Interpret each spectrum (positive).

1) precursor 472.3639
m/z: 301.2012 | I: 100.0 <C16H29O5+ (loss of C10H21NO)>
m/z: 111.0442 | I: 67.9 <C6H7O2+>
m/z: 269.1750 | I: 63.1 <C15H25O4+>
m/z: 129.0547 | I: 51.0 <C6H9O3+>
m/z: 287.1855 | I: 47.4 <C15H27O5+ (loss of C11H23NO)>
m/z: 161.0811 | I: 44.1 <C7H13O4+>
m/z: 143.0704 | I: 43.0 <C7H11O3+>
m/z: 81.0700 | I: 40.2 <C6H9+>
m/z: 123.1168 | I: 33.2 <C9H15+>
m/z: 115.0755 | I: 18.9 <C6H11O2+>
m/z: 251.1641 | I: 18.6 <C15H23O3+>
m/z: 137.1324 | I: 16.9 <C10H17+>
m/z: 95.0855 | I: 15.7 <C7H11+>
m/z: 147.0651 | I: 11.3 <C6H11O4+>
-> Ion formula probably C26H50NO6+. Confidence 0.56. Elutes at 11.7 min.

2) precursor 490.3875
m/z: 199.1331 | I: 100.0 <C11H19O3+>
m/z: 490.3857 | I: 80.5 <C28H53NNaO4+ (precursor)>
m/z: 213.1486 | I: 14.2 <C12H21O3+>
m/z: 109.1013 | I: 14.1 <C8H13+>
m/z: 81.0701 | I: 10.9 <C6H9+>
m/z: 95.0857 | I: 10.9 <C7H11+>
m/z: 227.1640 | I: 8.9 <C13H23O3+>
m/z: 209.1153 | I: 8.4 <C10H18NaO3+>
m/z: 83.0857 | I: 7.3 <C6H11+>
m/z: 219.1749 | I: 6.7 <C15H23O+>
m/z: 173.1540 | I: 6.4 <C10H21O2+>
m/z: 267.1976 | I: 6.0
m/z: 99.0439 | I: 5.9 <C5H7O2+>
m/z: 121.1014 | I: 5.8 <C9H13+>
-> Ion formula probably C28H53NNaO4+. Another ion of the same compound would help confirm this. Confidence 0.70. Elutes at 12.0 min.

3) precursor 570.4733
m/z: 154.1228 | I: 100.0 <C9H16NO+>
m/z: 199.1331 | I: 65.3 <C11H19O3+>
m/z: 227.2009 | I: 56.8 <C14H27O2+>
m/z: 213.1486 | I: 44.8 <C12H21O3+>
m/z: 274.2018 | I: 38.0 <C14H28NO4+>
m/z: 418.3694 | I: 19.8
m/z: 109.1013 | I: 17.9 <C8H13+>
m/z: 462.3965 | I: 15.0
m/z: 181.1223 | I: 10.7 <C11H17O2+>
m/z: 103.0754 | I: 7.0 <C5H11O2+>
m/z: 137.0960 | I: 6.9 <C9H13O+>
m/z: 89.0602 | I: 6.7
m/z: 81.0701 | I: 6.3 <C6H9+>
m/z: 243.1589 | I: 5.7 <C13H23O4+>
-> Likely formula C33H63NO6 ([M+H]+, ion C33H64NO6+). Confidence 0.73. Elutes at 12.0 min.

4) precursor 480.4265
m/z: 89.0599 | I: 100.0
m/z: 133.0860 | I: 58.2
m/z: 239.1491 | I: 26.6 <C10H23O6+>
m/z: 463.3988 | I: 24.8 <C26H55O6+ (loss of NH3)>
m/z: 85.1014 | I: 15.7 <C6H13+>
m/z: 177.1125 | I: 13.9
m/z: 216.1384 | I: 9.2
m/z: 97.1010 | I: 8.3 <C7H13+>
m/z: 83.0856 | I: 4.9 <C6H11+>
m/z: 151.0959 | I: 4.2 <C6H15O4+>
m/z: 195.1216 | I: 3.9
m/z: 199.1116 | I: 3.6
m/z: 111.1171 | I: 3.5
m/z: 157.1012 | I: 3.5
-> [M+NH4]+ of C26H54O6; a weak lead is 2-[2-[2-[2-(2-hexadecoxyethoxy)ethoxy]ethoxy]ethoxy]ethanol, CCCCCCCCCCCCCCCCOCCOCCOCCOCCOCCO or something close to it. Class: Organooxygen compounds. Confidence 0.69. Elutes at 12.0 min.
Structure candidates for C26H54O6 [M+NH4]+, most likely first: 2-[2-[2-[2-(2-hexadecoxyethoxy)ethoxy]ethoxy]ethoxy]ethanol, CCCCCCCCCCCCCCCCOCCOCCOCCOCCOCCO, p=0.69 | something else, p=0.31

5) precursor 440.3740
m/z: 219.1747 | I: 100.0 <C15H23O+>
m/z: 175.1484 | I: 78.3 <C13H19+>
m/z: 201.1639 | I: 41.1 <C15H21+>
m/z: 159.1168 | I: 26.4 <C12H15+>
m/z: 133.1015 | I: 23.5 <C10H13+>
m/z: 105.0699 | I: 22.1 <C8H9+>
m/z: 119.0859 | I: 17.4 <C9H11+>
m/z: 163.0758 | I: 16.9 <C10H11O2+>
m/z: 358.1487 | I: 12.5
m/z: 95.0854 | I: 12.3 <C7H11+>
m/z: 177.1639 | I: 12.1 <C13H21+>
m/z: 145.1013 | I: 11.1 <C11H13+>
m/z: 161.1326 | I: 11.0 <C12H17+>
m/z: 215.1645 | I: 9.6 <C12H23O3+>
-> Ion formula probably C26H50NO4+. Confidence 0.72. Elutes at 12.1 min.

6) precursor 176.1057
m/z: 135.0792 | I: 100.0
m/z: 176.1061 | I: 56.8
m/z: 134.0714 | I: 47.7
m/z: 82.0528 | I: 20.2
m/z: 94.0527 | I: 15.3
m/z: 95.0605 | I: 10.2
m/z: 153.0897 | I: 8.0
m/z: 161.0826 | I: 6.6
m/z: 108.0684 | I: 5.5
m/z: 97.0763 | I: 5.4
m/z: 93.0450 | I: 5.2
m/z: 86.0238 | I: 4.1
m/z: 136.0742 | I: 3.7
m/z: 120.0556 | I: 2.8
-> Low-mass fragments fit 161.0826 C8H9N4+, 134.0714 C7H8N3+. Elutes at 12.1 min.

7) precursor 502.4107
m/z: 299.2579 | I: 100.0 <C18H35O3+>
m/z: 95.0856 | I: 83.0 <C7H11+>
m/z: 81.0701 | I: 69.5 <C6H9+>
m/z: 267.1960 | I: 67.0 <C16H27O3+>
m/z: 263.2373 | I: 56.7 <C18H31O+>
m/z: 245.2267 | I: 50.3 <C18H29+>
m/z: 281.2480 | I: 47.9 <C18H33O2+>
m/z: 97.1012 | I: 47.0 <C7H13+>
m/z: 113.0597 | I: 41.4 <C6H9O2+>
m/z: 313.2742 | I: 37.7 <C19H37O3+ (loss of C9H19NO3)>
m/z: 127.0755 | I: 37.1 <C7H11O2+>
m/z: 83.0858 | I: 37.0 <C6H11+>
m/z: 109.1013 | I: 33.8 <C8H13+>
m/z: 137.1329 | I: 33.7 <C10H17+>
-> Likely formula C28H52O6 ([M+NH4]+, ion C28H56NO6+). Confidence 0.86. Elutes at 12.3 min.

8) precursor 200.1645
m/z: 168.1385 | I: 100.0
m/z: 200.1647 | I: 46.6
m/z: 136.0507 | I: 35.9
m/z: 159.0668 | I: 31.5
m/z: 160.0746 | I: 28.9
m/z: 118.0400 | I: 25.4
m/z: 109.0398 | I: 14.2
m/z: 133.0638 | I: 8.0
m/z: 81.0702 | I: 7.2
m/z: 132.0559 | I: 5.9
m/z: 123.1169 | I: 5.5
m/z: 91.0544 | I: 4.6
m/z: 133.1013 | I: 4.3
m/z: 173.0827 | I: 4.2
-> Ion formula probably C11H22NO2+. The call may need more than this one scan. Elutes at 12.4 min.

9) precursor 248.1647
m/z: 154.1228 | I: 100.0 <C9H16NO+ (loss of C6H6O)>
m/z: 248.1651 | I: 35.1 <C15H22NO2+ (precursor)>
m/z: 109.1013 | I: 34.3 <C8H13+ (loss of C7H9NO2)>
m/z: 161.0825 | I: 23.4
m/z: 179.0931 | I: 18.2
m/z: 137.0824 | I: 14.8
m/z: 137.0962 | I: 8.3 <C9H13O+ (loss of C6H9NO)>
m/z: 220.1198 | I: 7.8
m/z: 119.0856 | I: 7.7 <C9H11+ (loss of C6H11NO2)>
m/z: 95.0857 | I: 5.9 <C7H11+ (loss of C8H11NO2)>
m/z: 91.0544 | I: 5.7 <C7H7+ (loss of C8H15NO2)>
m/z: 136.1122 | I: 5.1 <C9H14N+ (loss of C6H8O2)>
m/z: 93.0700 | I: 4.9 <C7H9+ (loss of C8H13NO2)>
m/z: 111.1169 | I: 3.8
-> Ion formula probably C15H22NO2+. Confidence 0.80. Elutes at 12.4 min.

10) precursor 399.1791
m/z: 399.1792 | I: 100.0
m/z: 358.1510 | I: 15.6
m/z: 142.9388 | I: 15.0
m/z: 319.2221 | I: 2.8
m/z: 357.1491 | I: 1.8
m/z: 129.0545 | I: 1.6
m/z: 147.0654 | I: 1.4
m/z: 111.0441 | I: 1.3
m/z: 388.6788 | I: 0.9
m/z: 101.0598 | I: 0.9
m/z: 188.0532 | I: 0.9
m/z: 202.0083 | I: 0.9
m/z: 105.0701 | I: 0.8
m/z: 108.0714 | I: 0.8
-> Neutral losses: SO3 to 319.2221. Low-mass fragments fit 147.0654 C6H11O4+, 129.0545 C6H9O3+, 111.0441 C6H7O2+, 105.0701 C8H9+, 101.0598 C5H9O2+. Elutes at 12.7 min.

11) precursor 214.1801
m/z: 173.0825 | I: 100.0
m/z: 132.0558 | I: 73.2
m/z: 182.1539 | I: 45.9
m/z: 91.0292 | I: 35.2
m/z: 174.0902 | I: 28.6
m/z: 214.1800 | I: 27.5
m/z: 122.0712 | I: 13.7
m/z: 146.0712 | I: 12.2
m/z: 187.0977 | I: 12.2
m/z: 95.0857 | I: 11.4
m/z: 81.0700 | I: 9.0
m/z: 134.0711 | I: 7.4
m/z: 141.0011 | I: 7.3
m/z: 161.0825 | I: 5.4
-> Likely formula C12H23NO2 ([M+H]+, ion C12H24NO2+). Some main peaks are unassigned, so the spectrum may be mixed. Elutes at 12.7 min.

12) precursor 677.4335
m/z: 205.1588 | I: 100.0 <C14H21O+>
m/z: 149.0962 | I: 68.8 <C10H13O+>
m/z: 417.2193 | I: 62.1 <C24H34O4P+>
m/z: 473.2818 | I: 59.1 <C28H42O4P+>
m/z: 361.1567 | I: 55.4 <C20H26O4P+>
m/z: 177.1277 | I: 38.1 <C12H17O+>
m/z: 121.0648 | I: 24.1 <C8H9O+>
m/z: 305.0941 | I: 21.4 <C16H18O4P+>
m/z: 621.3651 | I: 9.1
m/z: 249.0313 | I: 8.8 <C12H10O4P+>
m/z: 147.0811 | I: 7.7 <C10H11O+>
m/z: 161.0959 | I: 2.6
m/z: 380.9880 | I: 2.1
m/z: 147.0921 | I: 2.0
-> Likely formula C42H61O5P ([M+H]+, ion C42H62O5P+). Confidence 0.81. Elutes at 12.8 min.
Structure candidates for C42H61O5P [M+H]+, most likely first: Cc1cc(CCCOP2(=O)Oc3c(cc(C(C)(C)C)cc3C(C)(C)C)-c3cc(C(C)(C)C)cc(C(C)(C)C)c3O2)cc(C(C)(C)C)c1O, p=0.18 | something else, p=0.82

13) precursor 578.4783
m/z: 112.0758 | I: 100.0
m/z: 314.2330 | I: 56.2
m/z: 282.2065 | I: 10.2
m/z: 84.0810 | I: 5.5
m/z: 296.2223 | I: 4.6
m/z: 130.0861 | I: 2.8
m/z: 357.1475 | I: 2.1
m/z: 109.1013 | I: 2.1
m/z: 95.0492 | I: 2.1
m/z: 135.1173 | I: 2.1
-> Formula candidates: C35H64NO5+ (score 0.87, explains 87%). If C35H64NO5+: fragment formulas: 314.2330 C17H32NO4+, 296.2223 C17H30NO3+, 282.2065 C16H28NO3+. Elutes at 12.9 min.

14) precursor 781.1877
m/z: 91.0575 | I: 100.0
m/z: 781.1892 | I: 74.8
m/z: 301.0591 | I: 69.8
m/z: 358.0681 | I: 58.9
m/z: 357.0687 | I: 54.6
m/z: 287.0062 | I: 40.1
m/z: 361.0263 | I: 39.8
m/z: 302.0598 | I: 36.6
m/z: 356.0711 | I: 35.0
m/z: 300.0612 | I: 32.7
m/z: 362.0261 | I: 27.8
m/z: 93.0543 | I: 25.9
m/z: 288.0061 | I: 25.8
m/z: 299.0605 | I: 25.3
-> Low-mass fragments fit 93.0543 C3H9O3+. Elutes at 12.9 min.

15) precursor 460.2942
m/z: 363.3109 | I: 100.0 <C20H43O5+ (loss of H3NO3S)>
m/z: 89.0598 | I: 78.8 <C4H9O2+>
m/z: 195.1229 | I: 33.6 <C8H19O5+>
m/z: 133.0860 | I: 32.7 <C6H13O3+>
m/z: 85.1014 | I: 10.9 <C6H13+>
m/z: 177.1122 | I: 9.4 <C8H17O4+>
m/z: 257.2481 | I: 5.1 <C16H33O2+>
m/z: 151.0967 | I: 5.0 <C6H15O4+>
m/z: 107.0704 | I: 4.6 <C4H11O3+>
m/z: 119.0856 | I: 3.6
m/z: 156.1027 | I: 2.3
m/z: 135.0803 | I: 2.3
m/z: 111.1171 | I: 2.0
-> Likely CCCCCCCCCCCCOCCOCCOCCOCCOS(=O)(=O)O or a close isomer (C20H42O8S, [M+NH4]+). Class: Organic sulfuric acids and derivatives. Confidence 0.75. Elutes at 13.0 min.
Structure candidates for C20H42O8S [M+NH4]+, most likely first: CCCCCCCCCCCCOCCOCCOCCOCCOS(=O)(=O)O, p=0.75 | something else, p=0.25

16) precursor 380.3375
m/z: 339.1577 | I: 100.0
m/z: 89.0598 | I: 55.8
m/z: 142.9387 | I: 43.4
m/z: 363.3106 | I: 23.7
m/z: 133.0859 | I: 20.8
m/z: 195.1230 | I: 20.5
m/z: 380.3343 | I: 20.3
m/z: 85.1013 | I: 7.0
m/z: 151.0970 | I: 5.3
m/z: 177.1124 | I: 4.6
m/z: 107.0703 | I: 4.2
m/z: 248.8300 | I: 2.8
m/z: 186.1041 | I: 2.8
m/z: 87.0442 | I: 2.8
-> Ion formula C20H46NO5+; adduct and structure open. Some main peaks are unassigned, so the spectrum may be mixed. Elutes at 13.0 min.

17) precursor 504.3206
m/z: 407.3370 | I: 100.0 <C22H47O6+ (loss of H3NO3S)>
m/z: 89.0598 | I: 83.2 <C4H9O2+>
m/z: 133.0860 | I: 56.5 <C6H13O3+>
m/z: 239.1494 | I: 22.0 <C10H23O6+>
m/z: 440.1553 | I: 17.3
m/z: 85.1014 | I: 13.7 <C6H13+>
m/z: 177.1121 | I: 9.7 <C8H17O4+>
m/z: 257.2473 | I: 8.2 <C16H33O2+>
m/z: 417.1391 | I: 7.5
m/z: 435.1485 | I: 6.0
m/z: 397.1136 | I: 4.5
m/z: 301.2736 | I: 4.5 <C18H37O3+>
m/z: 422.1455 | I: 3.8
m/z: 458.1664 | I: 3.1
-> Likely C12-alkyl-5-ethoxy-sulfate, CCCCCCCCCCCCOCCOCCOCCOCCOCCOS(=O)(=O)O or a close isomer (C22H46O9S, [M+NH4]+). Class: Organic sulfuric acids and derivatives. Confidence 0.73. Elutes at 13.1 min.
Structure candidates for C22H46O9S [M+NH4]+, most likely first: C12-alkyl-5-ethoxy-sulfate, CCCCCCCCCCCCOCCOCCOCCOCCOCCOS(=O)(=O)O, p=0.73 | something else, p=0.27

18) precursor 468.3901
m/z: 89.0598 | I: 100.0
m/z: 133.0860 | I: 51.3
m/z: 451.3628 | I: 21.7 <C24H51O7+ (loss of NH3)>
m/z: 177.1123 | I: 15.2
m/z: 85.1014 | I: 14.4 <C6H13+>
m/z: 283.1753 | I: 13.7 <C12H27O7+ (loss of C12H27N)>
m/z: 257.2477 | I: 8.1 <C16H33O2+>
m/z: 97.1013 | I: 4.0 <C7H13+>
m/z: 117.0912 | I: 3.8
m/z: 111.1169 | I: 2.9
m/z: 195.1225 | I: 2.4
m/z: 87.0442 | I: 2.3
m/z: 301.2750 | I: 2.1
m/z: 239.1492 | I: 2.1
-> Likely formula C24H50O7 ([M+NH4]+, ion C24H54NO7+). Class: Organooxygen compounds. Confidence 0.82. Elutes at 13.1 min.
Structure candidates for C24H50O7 [M+NH4]+, most likely first: Hexaethylene glycol monododecyl ether, CCCCCCCCCCCCOCCOCCOCCOCCOCCOCCO, p=0.38 | CCCCCCCCCCC(C)OCCOCCOCCOCCOCCOCCO (in silico), p=0.05 | something else, p=0.57

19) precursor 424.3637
m/z: 89.0599 | I: 100.0
m/z: 133.0862 | I: 41.1
m/z: 407.3372 | I: 26.3 <C22H47O6+ (loss of NH3)>
m/z: 85.1014 | I: 19.9 <C6H13+>
m/z: 239.1496 | I: 16.6 <C10H23O6+ (loss of C12H27N)>
m/z: 177.1118 | I: 13.2
m/z: 220.9352 | I: 6.1
m/z: 257.2485 | I: 5.7
m/z: 151.0962 | I: 4.8 <C6H15O4+>
m/z: 363.3133 | I: 4.7
m/z: 250.8095 | I: 3.5
-> Likely Laureth-5, CCCCCCCCCCCCOCCOCCOCCOCCOCCO or a close isomer (C22H46O6, [M+NH4]+). Class: Organooxygen compounds. Confidence 0.81. Elutes at 13.1 min.
Structure candidates for C22H46O6 [M+NH4]+, most likely first: Laureth-5, CCCCCCCCCCCCOCCOCCOCCOCCOCCO, p=0.81 | something else, p=0.19

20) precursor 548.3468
m/z: 89.0598 | I: 100.0 <C4H9O2+>
m/z: 451.3632 | I: 74.2 <C24H51O7+ (loss of H3NO3S)>
m/z: 133.0860 | I: 52.2 <C6H13O3+>
m/z: 177.1123 | I: 17.1 <C8H17O4+>
m/z: 283.1754 | I: 15.2 <C12H27O7+>
m/z: 85.1013 | I: 14.0 <C6H13+>
m/z: 257.2476 | I: 12.9 <C16H33O2+>
m/z: 468.3900 | I: 8.5
m/z: 301.2741 | I: 4.7 <C18H37O3+>
m/z: 97.1013 | I: 3.9
m/z: 117.0910 | I: 3.3
m/z: 111.1169 | I: 3.2
m/z: 99.1171 | I: 2.1
-> [M+NH4]+ of C24H50O10S; a weak lead is CCCCCCCCCCCCOCCOCCOCCOCCOCCOCCOS(=O)(=O)O or something close to it. Class: Organic sulfuric acids and derivatives. Confidence 0.70. Elutes at 13.1 min.
Structure candidates for C24H50O10S [M+NH4]+, most likely first: CCCCCCCCCCCCOCCOCCOCCOCCOCCOCCOS(=O)(=O)O, p=0.70 | something else, p=0.30

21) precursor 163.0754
m/z: 105.0336 | I: 100.0 <C7H5O+ (loss of C3H6O)>
m/z: 163.0755 | I: 30.1 <C10H11O2+ (precursor)>
m/z: 89.0598 | I: 8.3
m/z: 131.0494 | I: 4.4 <C9H7O+ (loss of CH4O)>
m/z: 133.0283 | I: 4.1 <C8H5O2+ (loss of C2H6)>
m/z: 95.0491 | I: 4.0
m/z: 135.0445 | I: 3.1
m/z: 90.9478 | I: 2.1
-> Ion formula C10H11O2+; adduct and structure open. A better scan would help confirm this. Confidence 0.98. Elutes at 13.5 min.

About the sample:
Source given for the study: environmental samples
Acquired on: Q Exactive
Study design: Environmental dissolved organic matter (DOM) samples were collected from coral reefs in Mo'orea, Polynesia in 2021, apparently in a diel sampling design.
Material: reef water dissolved organic matter
Setting: coral reef
Dataset: Moorea2021 Diel PearlJam Recharge
Repository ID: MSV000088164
